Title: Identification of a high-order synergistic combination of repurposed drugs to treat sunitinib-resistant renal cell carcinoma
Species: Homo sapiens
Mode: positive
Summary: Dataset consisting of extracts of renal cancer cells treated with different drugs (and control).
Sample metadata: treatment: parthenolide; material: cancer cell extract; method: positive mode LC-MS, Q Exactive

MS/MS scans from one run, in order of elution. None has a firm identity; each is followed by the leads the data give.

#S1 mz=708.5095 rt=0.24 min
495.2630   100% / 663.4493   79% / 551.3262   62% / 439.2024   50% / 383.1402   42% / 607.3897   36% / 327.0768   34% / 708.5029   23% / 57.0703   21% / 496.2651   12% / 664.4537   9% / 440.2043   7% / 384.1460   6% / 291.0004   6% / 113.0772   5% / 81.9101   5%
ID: Mass differences fit C2H7N to 663.4493.

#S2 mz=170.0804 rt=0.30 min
152.0699   100% [C8H10NO2+ (loss of H2O)] / 134.0594   29% [C8H8NO+ (loss of 2 H2O)] / 170.0803   24% [C8H12NO3+ (precursor)] / 79.0213   7% / 157.0103   3% / 124.0864   3% / 98.9749   3% / 74.9311   3% / 124.0752   2% / 88.9525   2%
ID: Likely pyridoxine, Cc1ncc(CO)c(CO)c1O (C8H11NO3, [M+H]+). Likely class: Pyridines and derivatives. Estimated probability 0.89.
Structure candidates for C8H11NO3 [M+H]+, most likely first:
  pyridoxine, Cc1ncc(CO)c(CO)c1O (89%)
  not listed (11%)

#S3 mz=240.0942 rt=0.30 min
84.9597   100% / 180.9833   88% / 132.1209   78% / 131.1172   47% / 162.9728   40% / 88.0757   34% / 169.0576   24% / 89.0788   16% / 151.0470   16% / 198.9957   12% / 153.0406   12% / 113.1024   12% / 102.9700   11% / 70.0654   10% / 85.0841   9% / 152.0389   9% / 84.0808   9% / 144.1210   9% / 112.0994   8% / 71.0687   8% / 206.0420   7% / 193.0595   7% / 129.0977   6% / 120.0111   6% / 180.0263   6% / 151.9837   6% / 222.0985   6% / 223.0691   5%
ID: Composition C8H15N3NaO4+; not identified further. A better scan would help confirm this.

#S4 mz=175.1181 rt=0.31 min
70.0654   100% [C4H8N+ (loss of C2H7N3O2)] / 175.1181   85% [C6H15N4O2+ (precursor)] / 60.0561   55% / 116.0700   55% [C5H10NO2+ (loss of CH5N3)] / 125.0019   30% / 84.9597   25% / 130.0968   22% [C5H12N3O+ (loss of CH3NO)] / 158.0917   19% [C6H12N3O2+ (loss of NH3)] / 151.9370   16% / 74.9311   14% / 106.9917   11% / 133.9264   7% / 112.0864   7% [C5H10N3+ (loss of CH5NO2)] / 116.0047   6% / 97.0073   6% / 158.0020   6% / 92.8999   6% / 72.0812   5% [C4H10N+ (loss of C2H5N3O2)] / 133.9675   4% / 102.9701   4% / 137.9976   4% / 157.1077   3% / 151.9777   3% / 143.9962   3% / 119.9869   3% / 115.9567   3% / 78.9969   2%
ID: Tentatively Arginine, NC(N)=NCCCC(N)C(=O)O (C6H14N4O2, [M+H]+). A better scan would help confirm this. Estimated probability 0.54.
Structure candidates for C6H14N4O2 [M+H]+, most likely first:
  Arginine, NC(N)=NCCCC(N)C(=O)O (54%)
  not listed (46%)

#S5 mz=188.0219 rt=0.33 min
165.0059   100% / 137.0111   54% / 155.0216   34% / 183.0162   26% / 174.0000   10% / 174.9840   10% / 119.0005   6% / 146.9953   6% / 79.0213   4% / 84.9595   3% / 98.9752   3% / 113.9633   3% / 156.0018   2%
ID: Likely calcium adduct ion: CaC5H10NO4+. Estimated probability 0.95.

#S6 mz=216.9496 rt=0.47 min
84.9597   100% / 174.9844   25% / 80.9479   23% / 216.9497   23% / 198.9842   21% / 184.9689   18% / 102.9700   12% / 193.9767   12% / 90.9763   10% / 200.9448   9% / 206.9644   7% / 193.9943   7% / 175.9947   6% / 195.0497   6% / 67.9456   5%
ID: Reads as inorganic or metal-containing ion. Estimated probability 0.80.

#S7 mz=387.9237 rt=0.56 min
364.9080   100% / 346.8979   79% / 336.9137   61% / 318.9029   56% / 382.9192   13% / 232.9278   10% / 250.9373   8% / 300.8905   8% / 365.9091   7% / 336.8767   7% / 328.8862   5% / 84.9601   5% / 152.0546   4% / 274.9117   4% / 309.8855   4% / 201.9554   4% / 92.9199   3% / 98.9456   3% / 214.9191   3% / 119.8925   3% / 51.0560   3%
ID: Reads as inorganic or metal-containing ion. Estimated probability 0.80.

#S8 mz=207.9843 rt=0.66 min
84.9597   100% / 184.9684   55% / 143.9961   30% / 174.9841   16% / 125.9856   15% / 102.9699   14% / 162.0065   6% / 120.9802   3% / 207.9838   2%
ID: Reads as inorganic or metal-containing ion. Estimated probability 0.80.

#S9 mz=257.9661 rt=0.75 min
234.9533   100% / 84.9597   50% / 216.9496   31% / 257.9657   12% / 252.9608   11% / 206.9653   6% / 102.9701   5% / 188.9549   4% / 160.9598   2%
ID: Reads as inorganic or metal-containing ion. Estimated probability 0.80.

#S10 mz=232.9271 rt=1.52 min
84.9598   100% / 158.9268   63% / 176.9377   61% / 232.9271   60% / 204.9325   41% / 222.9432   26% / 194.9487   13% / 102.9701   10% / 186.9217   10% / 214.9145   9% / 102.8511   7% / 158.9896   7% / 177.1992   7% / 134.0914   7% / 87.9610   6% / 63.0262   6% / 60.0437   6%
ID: Reads as inorganic or metal-containing ion. Estimated probability 0.80.

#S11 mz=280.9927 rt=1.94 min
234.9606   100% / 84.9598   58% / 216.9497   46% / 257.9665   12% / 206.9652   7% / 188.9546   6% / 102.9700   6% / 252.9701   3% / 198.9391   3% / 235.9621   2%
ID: Reads as inorganic or metal-containing ion. Estimated probability 0.80.

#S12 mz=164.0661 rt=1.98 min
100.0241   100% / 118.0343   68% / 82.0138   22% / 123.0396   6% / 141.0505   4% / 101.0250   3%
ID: Likely magnesium adduct ion: MgC6H10N3O+. Estimated probability 0.56.

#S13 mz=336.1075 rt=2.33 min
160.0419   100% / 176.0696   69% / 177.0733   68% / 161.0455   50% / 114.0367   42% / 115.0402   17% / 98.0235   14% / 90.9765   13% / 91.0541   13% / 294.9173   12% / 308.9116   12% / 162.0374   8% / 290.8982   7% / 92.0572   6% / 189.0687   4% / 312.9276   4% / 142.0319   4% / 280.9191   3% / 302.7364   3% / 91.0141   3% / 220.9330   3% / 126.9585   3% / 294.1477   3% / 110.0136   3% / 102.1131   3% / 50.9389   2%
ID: Composition C16H19N2O4S+; not identified further. What was isolated is the M+1 isotope of that ion. Estimated probability 0.94.

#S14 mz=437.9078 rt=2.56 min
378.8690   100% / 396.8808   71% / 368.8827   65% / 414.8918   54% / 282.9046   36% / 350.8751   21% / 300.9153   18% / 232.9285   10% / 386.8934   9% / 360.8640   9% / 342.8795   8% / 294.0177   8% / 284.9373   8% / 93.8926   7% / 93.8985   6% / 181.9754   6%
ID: Reads as inorganic or metal-containing ion. Estimated probability 0.80.

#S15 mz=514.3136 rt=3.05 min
231.1369   100% [C15H19O2+] / 185.1315   52% [C14H17+] / 203.1424   22% [C14H19O+] / 145.1008   22% [C11H13+] / 266.1736   22% [C15H24NO3+] / 213.1265   21% [C15H17O+] / 157.1005   16% [C12H13+] / 143.0847   14% [C11H11+] / 249.1469   14% [C15H21O3+] / 195.1157   13% [C15H15+] / 119.0851   12% [C9H11+] / 159.1158   12% [C12H15+] / 271.1289   12% [C17H19O3+] / 105.0697   12% [C8H9+] / 175.0747   11% [C11H11O2+] / 81.0700   9% [C6H9+] / 189.1267   8% [C13H17O+] / 95.0853   8% [C7H11+] / 173.0957   7% [C12H13O+] / 131.0849   7% [C10H11+] / 117.0690   6% [C9H9+] / 189.0899   6% [C12H13O2+] / 129.0693   6% [C10H9+] / 133.1002   6% [C10H13+] / 107.0853   5% [C8H11+] / 232.1407   5% / 161.0953   5% [C11H13O+] / 121.1003   5% [C9H13+]
ID: Ion formula probably C30H44NO6+. Estimated probability 0.52.
